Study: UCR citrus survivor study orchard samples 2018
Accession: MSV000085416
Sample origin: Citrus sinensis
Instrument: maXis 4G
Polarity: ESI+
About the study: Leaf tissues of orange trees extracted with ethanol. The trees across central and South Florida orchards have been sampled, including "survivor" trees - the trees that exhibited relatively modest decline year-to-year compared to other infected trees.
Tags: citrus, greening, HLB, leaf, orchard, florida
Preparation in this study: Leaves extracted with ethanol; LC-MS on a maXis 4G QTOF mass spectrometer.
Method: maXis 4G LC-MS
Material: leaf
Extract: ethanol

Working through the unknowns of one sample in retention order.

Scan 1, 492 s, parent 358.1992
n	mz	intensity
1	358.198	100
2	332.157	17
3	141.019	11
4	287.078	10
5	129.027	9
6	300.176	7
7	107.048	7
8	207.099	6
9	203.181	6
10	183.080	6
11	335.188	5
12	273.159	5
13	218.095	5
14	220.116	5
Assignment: Ion formula C19H29NNaO4+; adduct and structure open. Another ion of the same compound would help confirm this.

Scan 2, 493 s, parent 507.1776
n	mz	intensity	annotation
1	507.179	100	precursor
2	265.085	92	C17H13O3+
3	266.084	18
4	177.053	16	C8H10NaO3+
5	481.284	12
6	269.115	12	C15H18NaO3+
7	281.081	10	C17H13O4+
8	159.033	8
9	503.191	8
10	141.022	7
11	505.318	7
12	379.212	6
13	203.182	6
14	251.068	6	C14H12NaO3+
Assignment: Tentative composition C30H28NaO6+. This scan alone may not settle the call.

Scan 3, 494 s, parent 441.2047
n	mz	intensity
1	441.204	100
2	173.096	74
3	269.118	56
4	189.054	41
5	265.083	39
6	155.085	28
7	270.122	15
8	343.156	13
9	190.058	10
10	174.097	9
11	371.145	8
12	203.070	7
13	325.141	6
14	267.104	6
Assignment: Low-mass fragments fit 155.085 C12H11+.
